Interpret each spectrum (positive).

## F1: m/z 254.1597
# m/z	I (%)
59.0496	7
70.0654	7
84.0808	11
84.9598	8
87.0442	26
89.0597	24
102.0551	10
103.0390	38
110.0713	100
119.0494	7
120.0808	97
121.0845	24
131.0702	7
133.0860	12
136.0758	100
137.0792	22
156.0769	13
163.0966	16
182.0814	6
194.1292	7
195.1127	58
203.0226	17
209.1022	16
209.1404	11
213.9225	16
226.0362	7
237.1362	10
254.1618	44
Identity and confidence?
Best ion formula, uncertain: C11H20N5O2+. A better scan would help confirm this. It comes off at 0.5 min.
Ranked candidates for C11H19N5O2 [M+H]+: 25% Verpacamide A, NC(N)=NCCCC1NC(=O)C2CCCN2C1=O; 75% none of these
Annotated peaks: 254.1618: C11H20N5O2+ (precursor); 209.1404: C10H17N4O+ (CH3NO lost); 209.1022: C9H13N4O2+ (C2H7N lost); 195.1127: C10H15N2O2+ (CH5N3 lost); 194.1292: C10H16N3O+ (CH4N2O lost); 156.0769: C6H10N3O2+ (C5H10N2 lost); 136.0758: C8H10NO+; 120.0808: C8H10N+; 119.0494: C8H7O+; 110.0713: C5H8N3+; 102.0551: C4H8NO2+; 87.0442: C4H7O2+; 84.0808: C5H10N+; 70.0654: C4H8N+; 59.0496: C3H7O+

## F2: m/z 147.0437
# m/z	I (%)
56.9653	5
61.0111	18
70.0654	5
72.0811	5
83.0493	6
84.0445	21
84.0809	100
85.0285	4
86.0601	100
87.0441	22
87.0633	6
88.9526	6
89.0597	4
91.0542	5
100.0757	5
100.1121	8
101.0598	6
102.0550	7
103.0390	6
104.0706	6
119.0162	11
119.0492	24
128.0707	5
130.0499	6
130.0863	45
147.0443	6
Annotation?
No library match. Formula: undetermined. Precursor loses CO to 119.0492. Low-mass fragments fit 100.0757 C5H10NO+, 86.0601 C4H8NO+, 84.0809 C5H10N+, 84.0445 C4H6NO+, 83.0493 C5H7O+. Possible markers: 84.0809 (lysine or pipecolate immonium), 84.0445 (glutamate or glutamine fragment). It comes off at 0.4 min.

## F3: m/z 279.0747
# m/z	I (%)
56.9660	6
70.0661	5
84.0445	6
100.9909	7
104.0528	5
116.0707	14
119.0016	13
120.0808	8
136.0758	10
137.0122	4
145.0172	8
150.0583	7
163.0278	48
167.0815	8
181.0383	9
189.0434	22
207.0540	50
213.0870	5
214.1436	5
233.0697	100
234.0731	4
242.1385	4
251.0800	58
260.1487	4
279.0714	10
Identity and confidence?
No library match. Formula: undetermined. Precursor loses CO to 251.0800, CH2O2 to 233.0697. Low-mass fragments fit 136.0758 C8H10NO+, 120.0808 C8H10N+, 116.0707 C5H10NO2+, 84.0445 C4H6NO+. It comes off at 0.4 min.

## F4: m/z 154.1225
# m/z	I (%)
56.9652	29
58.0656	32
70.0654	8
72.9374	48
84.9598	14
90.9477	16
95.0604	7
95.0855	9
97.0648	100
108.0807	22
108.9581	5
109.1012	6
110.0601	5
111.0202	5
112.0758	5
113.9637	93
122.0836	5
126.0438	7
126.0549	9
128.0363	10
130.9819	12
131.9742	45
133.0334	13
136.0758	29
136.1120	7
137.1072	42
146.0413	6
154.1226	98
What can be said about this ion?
Best ion formula, uncertain: C9H16NO+. It comes off at 0.5 min.

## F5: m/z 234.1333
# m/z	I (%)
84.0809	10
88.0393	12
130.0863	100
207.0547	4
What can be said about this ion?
Ion C10H20NO5+, likely [M+H]+ of C10H19NO5; structure open. Class: Carboxylic acids and derivatives. It comes off at 0.5 min.
Annotated peaks: 130.0863: C6H12NO2+; 88.0393: C3H6NO2+; 84.0809: C5H10N+

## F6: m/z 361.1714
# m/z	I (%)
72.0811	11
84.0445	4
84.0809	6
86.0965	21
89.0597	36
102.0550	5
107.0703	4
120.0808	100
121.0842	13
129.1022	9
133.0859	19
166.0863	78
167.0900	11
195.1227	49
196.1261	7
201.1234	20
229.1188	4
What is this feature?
Ion C14H25N4O7+, likely [M+H]+ of C14H24N4O7; structure open. A better scan would help confirm this. It comes off at 0.4 min.
Ranked candidates for C14H24N4O7 [M+H]+: 8% Glu-Val-Asn, CC(C)C(NC(=O)C(N)CCC(=O)O)C(=O)NC(CC(N)=O)C(=O)O; 3% Glu-Asn-Val, CC(C)C(NC(=O)C(CC(N)=O)NC(=O)C(N)CCC(=O)O)C(=O)O; 89% none of these
Annotated peaks: 229.1188: C10H17N2O4+; 201.1234: C9H17N2O3+; 195.1227: C8H19O5+; 166.0863: C9H12NO2+; 129.1022: C6H13N2O+; 120.0808: C8H10N+; 107.0703: C4H11O3+; 102.0550: C4H8NO2+; 89.0597: C4H9O2+; 86.0965: C5H12N+; 84.0809: C5H10N+; 84.0445: C4H6NO+; 72.0811: C4H10N+

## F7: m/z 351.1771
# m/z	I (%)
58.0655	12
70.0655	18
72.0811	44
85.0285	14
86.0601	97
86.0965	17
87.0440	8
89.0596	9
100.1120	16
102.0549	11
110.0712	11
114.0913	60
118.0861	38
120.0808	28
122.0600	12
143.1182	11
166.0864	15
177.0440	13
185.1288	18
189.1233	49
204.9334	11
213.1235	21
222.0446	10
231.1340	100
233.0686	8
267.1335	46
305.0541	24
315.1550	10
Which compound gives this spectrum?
Ion C14H27N2O8+, likely [M+H]+ of C14H26N2O8; structure open. Class: Carboxylic acids and derivatives. It comes off at 0.5 min.
Annotated peaks: 315.1550: C14H23N2O6+ (2 H2O lost); 267.1335: C13H19N2O4+ (CH8O4 lost); 231.1340: C10H19N2O4+; 213.1235: C10H17N2O3+; 189.1233: C8H17N2O3+; 185.1288: C9H17N2O2+; 166.0864: C9H12NO2+; 143.1182: C7H15N2O+; 122.0600: C7H8NO+; 120.0808: C8H10N+; 118.0861: C5H12NO2+; 114.0913: C6H12NO+; 102.0549: C4H8NO2+; 100.1120: C6H14N+; 89.0596: C4H9O2+; 87.0440: C4H7O2+; 86.0965: C5H12N+; 86.0601: C4H8NO+; 85.0285: C4H5O2+; 72.0811: C4H10N+; 70.0655: C4H8N+; 58.0655: C3H8N+

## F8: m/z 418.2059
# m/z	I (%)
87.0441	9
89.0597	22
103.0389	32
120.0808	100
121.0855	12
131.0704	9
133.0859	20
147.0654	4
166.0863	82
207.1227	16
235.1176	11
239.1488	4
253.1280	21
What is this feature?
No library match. Ranked ion formulas (unconfirmed): C19H32NO9+ (score 0.79, explains 97%). Top candidate: [M+NH4]+ of C19H28O9. Under C19H32NO9+: fragments: 253.1280 C10H21O7+, 239.1488 C10H23O6+, 235.1176 C10H19O6+, 207.1227 C9H19O5+, 166.0863 C9H12NO2+, 147.0654 C6H11O4+, 131.0704 C6H11O3+, 103.0389 C4H7O3+, 89.0597 C4H9O2+, 87.0441 C4H7O2+. It comes off at 0.5 min.

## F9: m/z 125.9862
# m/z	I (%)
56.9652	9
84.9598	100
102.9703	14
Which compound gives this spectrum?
Probably not a sample metabolite as such: calcium adduct ion, CaC3H4NO2+. It comes off at 0.4 min.

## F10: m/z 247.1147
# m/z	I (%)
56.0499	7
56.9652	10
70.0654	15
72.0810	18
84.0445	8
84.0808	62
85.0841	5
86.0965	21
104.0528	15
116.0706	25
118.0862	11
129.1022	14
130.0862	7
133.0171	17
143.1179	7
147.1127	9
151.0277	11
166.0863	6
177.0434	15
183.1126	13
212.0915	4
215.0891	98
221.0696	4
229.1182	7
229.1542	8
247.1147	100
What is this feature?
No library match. Formula: undetermined. Precursor loses CH4O to 215.0891. Low-mass fragments fit 143.1179 C7H15N2O+, 130.0862 C6H12NO2+, 118.0862 C5H12NO2+, 116.0706 C5H10NO2+, 86.0965 C5H12N+, 84.0808 C5H10N+, 84.0445 C4H6NO+. Possible markers: 86.0965 (leucine or isoleucine immonium), 84.0808 (lysine or pipecolate immonium). It comes off at 0.5 min.

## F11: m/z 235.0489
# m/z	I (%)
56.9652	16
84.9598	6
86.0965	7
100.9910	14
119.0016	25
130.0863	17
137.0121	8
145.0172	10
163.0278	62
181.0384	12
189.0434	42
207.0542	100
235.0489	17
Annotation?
Likely metal adduct ion. It comes off at 0.4 min.

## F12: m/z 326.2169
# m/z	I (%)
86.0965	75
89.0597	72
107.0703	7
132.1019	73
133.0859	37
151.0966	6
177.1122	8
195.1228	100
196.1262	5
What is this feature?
Best ion formula, uncertain: C14H32NO7+. Another ion of the same compound would help confirm this. It comes off at 0.4 min.
Annotated peaks: 195.1228: C8H19O5+; 151.0966: C6H15O4+; 132.1019: C6H14NO2+; 107.0703: C4H11O3+; 89.0597: C4H9O2+; 86.0965: C5H12N+

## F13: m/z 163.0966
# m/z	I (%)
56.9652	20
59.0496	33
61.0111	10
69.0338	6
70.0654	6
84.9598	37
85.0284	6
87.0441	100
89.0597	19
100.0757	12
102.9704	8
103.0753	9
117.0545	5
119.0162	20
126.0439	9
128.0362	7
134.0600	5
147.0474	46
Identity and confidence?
Ion C7H15O4+, likely [M+H]+ of C7H14O4; structure open. It comes off at 0.5 min.
Annotated peaks: 117.0545: C5H9O3+ (C2H6O lost); 103.0753: C5H11O2+ (C2H4O2 lost); 89.0597: C4H9O2+ (C3H6O2 lost); 87.0441: C4H7O2+ (C3H8O2 lost); 85.0284: C4H5O2+ (C3H10O2 lost); 69.0338: C4H5O+ (C3H10O3 lost); 59.0496: C3H7O+

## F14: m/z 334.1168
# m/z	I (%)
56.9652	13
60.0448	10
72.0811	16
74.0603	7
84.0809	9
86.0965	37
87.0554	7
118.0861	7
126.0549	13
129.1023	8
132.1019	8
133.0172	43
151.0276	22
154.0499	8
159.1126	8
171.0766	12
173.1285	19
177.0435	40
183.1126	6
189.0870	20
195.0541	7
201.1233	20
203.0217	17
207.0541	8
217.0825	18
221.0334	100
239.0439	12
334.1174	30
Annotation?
Probably not a sample metabolite as such: calcium adduct ion, CaC12H24NO7+. It comes off at 0.4 min.

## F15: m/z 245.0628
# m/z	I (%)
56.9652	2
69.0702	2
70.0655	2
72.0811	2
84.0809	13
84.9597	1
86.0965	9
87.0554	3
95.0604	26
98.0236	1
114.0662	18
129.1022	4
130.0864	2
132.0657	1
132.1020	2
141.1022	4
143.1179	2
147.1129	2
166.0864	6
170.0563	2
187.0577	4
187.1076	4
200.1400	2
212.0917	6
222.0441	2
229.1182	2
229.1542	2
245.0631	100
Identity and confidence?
Best ion formula, uncertain: C9H10N4NaO3+. Another ion of the same compound would help confirm this. It comes off at 0.5 min.

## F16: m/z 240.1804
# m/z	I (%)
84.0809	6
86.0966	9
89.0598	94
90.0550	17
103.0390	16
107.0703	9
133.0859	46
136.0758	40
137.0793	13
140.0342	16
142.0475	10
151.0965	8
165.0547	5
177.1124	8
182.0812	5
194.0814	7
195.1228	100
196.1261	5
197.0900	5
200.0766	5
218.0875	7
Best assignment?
Ion C10H26NO5+, likely [M+NH4]+ of C10H22O5; structure open. It comes off at 0.4 min.
Ranked candidates for C10H22O5 [M+NH4]+: 32% 3,6,9,12-Tetraoxatetradecan-1-ol, CCOCCOCCOCCOCCO; 68% none of these
Annotated peaks: 195.1228: C8H19O5+ (C2H7N lost); 151.0965: C6H15O4+ (C4H11NO lost); 107.0703: C4H11O3+; 103.0390: C4H7O3+; 89.0598: C4H9O2+

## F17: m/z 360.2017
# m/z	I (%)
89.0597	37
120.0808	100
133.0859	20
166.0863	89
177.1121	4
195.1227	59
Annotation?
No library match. Ranked ion formulas (unconfirmed): C17H30NO7+ (score 0.86, explains 89%). Under C17H30NO7+: main product ions: 195.1227 C8H19O5+, 166.0863 C9H12NO2+, 89.0597 C4H9O2+. It comes off at 0.5 min.

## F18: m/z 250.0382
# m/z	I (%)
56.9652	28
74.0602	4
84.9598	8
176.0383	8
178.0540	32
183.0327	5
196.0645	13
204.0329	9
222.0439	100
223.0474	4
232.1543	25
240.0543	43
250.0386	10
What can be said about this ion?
Probably not a sample metabolite as such: calcium adduct ion, CaC10H12NO4+. It comes off at 0.5 min.

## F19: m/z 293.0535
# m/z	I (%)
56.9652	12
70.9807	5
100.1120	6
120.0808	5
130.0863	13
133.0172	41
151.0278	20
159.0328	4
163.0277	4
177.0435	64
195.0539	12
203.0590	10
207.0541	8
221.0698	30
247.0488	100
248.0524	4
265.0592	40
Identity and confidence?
Probably not a sample metabolite as such: calcium adduct ion, CaC9H17O8+. It comes off at 0.5 min.

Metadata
Species: Homo sapiens
MS platform: Q Exactive
Study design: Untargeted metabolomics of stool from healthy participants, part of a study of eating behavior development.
Material: stool
Method: C18 RP-UHPLC, Q Exactive, positive mode
Extract: ethanol-water (9:1)
Clinical group: healthy
Project: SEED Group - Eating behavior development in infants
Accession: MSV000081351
